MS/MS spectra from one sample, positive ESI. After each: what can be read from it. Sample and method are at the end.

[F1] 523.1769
125.0228:131[C6H5O3+] 127.0381:97[C6H7O3+] 142.0491:211[C6H8NO3+] 145.0485:76[C6H9O4+] 150.0763:69[C5H12NO4+] 154.0488:106[C7H8NO3+] 160.0599:86[C6H10NO4+] 178.0703:159[C6H12NO5+] 184.0595:109[C8H10NO4+] 196.0598:663[C9H10NO4+] 196.0809:306[C6H14NO6+] 202.0703:108[C8H12NO5+] 208.0603:171[C10H10NO4+] 220.0596:469[C11H10NO4+] 220.0817:166[C8H14NO6+] 250.0702:107[C12H12NO5+] 268.0811:160[C12H14NO6+] 286.0916:999[C12H16NO7+]
Call: Tentative composition C20H31N2O14+. Retention time: 1.7 min.

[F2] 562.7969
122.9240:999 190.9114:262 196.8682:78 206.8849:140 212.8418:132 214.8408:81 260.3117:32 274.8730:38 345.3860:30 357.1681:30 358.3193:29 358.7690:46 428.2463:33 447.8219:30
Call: Reads as inorganic or metal-containing ion. Retention time: 1.6 min.

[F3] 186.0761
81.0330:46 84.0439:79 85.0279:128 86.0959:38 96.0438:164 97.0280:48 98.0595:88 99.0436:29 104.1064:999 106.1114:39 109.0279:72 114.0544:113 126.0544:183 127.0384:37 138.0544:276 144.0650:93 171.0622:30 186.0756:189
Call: Ion formula C8H12NO4+; adduct and structure open. Retention time: 1.7 min.

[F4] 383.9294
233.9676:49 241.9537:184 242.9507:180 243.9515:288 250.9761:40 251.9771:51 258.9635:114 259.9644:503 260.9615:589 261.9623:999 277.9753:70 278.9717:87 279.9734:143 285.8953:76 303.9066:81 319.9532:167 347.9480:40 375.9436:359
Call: Reads as inorganic or metal-containing ion. Retention time: 1.4 min.

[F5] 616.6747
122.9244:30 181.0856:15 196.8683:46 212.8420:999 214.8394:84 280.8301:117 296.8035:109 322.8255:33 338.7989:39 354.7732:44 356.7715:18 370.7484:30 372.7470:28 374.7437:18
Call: Reads as inorganic or metal-containing ion. Retention time: 1.6 min.

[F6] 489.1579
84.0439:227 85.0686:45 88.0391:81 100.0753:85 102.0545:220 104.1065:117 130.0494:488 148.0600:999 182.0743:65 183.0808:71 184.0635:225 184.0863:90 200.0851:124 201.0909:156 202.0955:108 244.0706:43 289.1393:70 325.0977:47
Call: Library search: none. No confident formula. Small ions: 148.0600 C5H10NO4+, 130.0494 C5H8NO3+, 104.1065 C5H14NO+, 102.0545 C4H8NO2+, 100.0753 C5H10NO+, 88.0391 C3H6NO2+, 84.0439 C4H6NO+. Commonly read as 84.0439 (glutamate or glutamine fragment), though other structures fit. Retention time: 1.8 min.

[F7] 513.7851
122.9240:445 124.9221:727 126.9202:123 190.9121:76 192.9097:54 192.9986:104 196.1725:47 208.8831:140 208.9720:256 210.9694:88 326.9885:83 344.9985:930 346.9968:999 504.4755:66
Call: Reads as inorganic or metal-containing ion. This scan alone may not settle the call. Retention time: 1.6 min.

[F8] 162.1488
84.0440:999 85.0282:53 85.0644:482[C5H9O+ loss of C3H11NO] 98.0594:158 100.1118:67[C6H14N+ loss of C2H6O2] 102.0547:54 102.0910:48[C5H12NO+ loss of C3H8O] 103.0641:76 116.0706:52 144.1379:997[C8H18NO+ loss of H2O] 162.1485:146[precursor]
Call: Tentative composition C8H20NO2+. Retention time: 1.8 min.
Chance of each structure: 2,4-dihydroxypentyl(trimethyl)azanium, CC(O)CC(O)C[N+](C)(C)C as [M]+: 6%; octanoate, CCCCCCCC(=O)O as [M+NH4]+: 4%; not listed: 90%

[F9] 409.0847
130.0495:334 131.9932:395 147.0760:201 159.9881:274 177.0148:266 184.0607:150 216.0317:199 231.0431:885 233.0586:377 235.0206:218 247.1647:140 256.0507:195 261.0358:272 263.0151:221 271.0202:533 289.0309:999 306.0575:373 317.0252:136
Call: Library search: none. Formula candidates: C13H21N4O7S2+ (89% of fragment height). Small ions: 147.0760 C5H11N2O3+, 130.0495 C5H8NO3+. Retention time: 1.8 min.

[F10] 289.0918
81.0330:562[C5H5O+] 85.0279:398[C4H5O2+] 95.0487:186[C6H7O+ loss of C6H10O7] 96.0803:488 97.0279:977[C5H5O2+ loss of C7H12O6] 99.0435:433[C5H7O2+ loss of C7H10O6] 109.0279:523[C6H5O2+ loss of C6H12O6] 111.0435:321[C6H7O2+ loss of C6H10O6] 114.0546:307 123.0435:290[C7H7O2+ loss of C5H10O6] 127.0384:644[C6H7O3+ loss of C6H10O5] 135.0433:221[C8H7O2+ loss of C4H10O6] 139.0385:206[C7H7O3+ loss of C5H10O5] 142.0860:290 151.0387:248[C8H7O3+ loss of C4H10O5] 223.0597:300[C11H11O5+ loss of CH6O3] 225.1229:999 243.0985:175
Call: Ion formula C12H17O8+; adduct and structure open. Retention time: 1.7 min.

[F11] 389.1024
84.0805:13 86.0961:25 104.1067:110[C5H14NO+] 115.9119:10 146.9720:167 184.0636:442[C5H14NO4S+] 185.0662:54 187.1432:13 197.1270:14 206.0455:999[C5H13NNaO4S+ loss of C5H13NO4S] 214.1552:16 215.1387:15
Call: Tentative composition C10H26N2NaO8S2+. Retention time: 1.8 min.

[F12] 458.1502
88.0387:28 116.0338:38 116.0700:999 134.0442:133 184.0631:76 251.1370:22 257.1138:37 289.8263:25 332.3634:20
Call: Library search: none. No confident formula. Mass differences fit C12H20O10 to 134.0442. Small ions: 116.0700 C5H10NO2+. Retention time: 1.8 min.

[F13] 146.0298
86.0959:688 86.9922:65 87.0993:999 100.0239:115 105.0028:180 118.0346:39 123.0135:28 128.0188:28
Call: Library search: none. No confident formula. Mass differences fit CH2O2 to 100.0239. Retention time: 1.5 min.

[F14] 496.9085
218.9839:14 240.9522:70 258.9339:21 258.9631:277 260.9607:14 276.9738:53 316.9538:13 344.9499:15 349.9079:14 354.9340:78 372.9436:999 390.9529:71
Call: Reads as inorganic or metal-containing ion. Retention time: 1.5 min.

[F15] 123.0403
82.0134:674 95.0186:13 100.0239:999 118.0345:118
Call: Likely magnesium adduct ion: MgC4H7N2O+. Retention time: 1.5 min.

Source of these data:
Organism or sample type: Sorghum bicolor
Acquired on: Orbitrap Fusion
Method: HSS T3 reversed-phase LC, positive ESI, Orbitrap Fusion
Strain: accession PI56
Material: root
Project: Sorghum Root Metabolomics
Keywords: Sorghum, root, plant
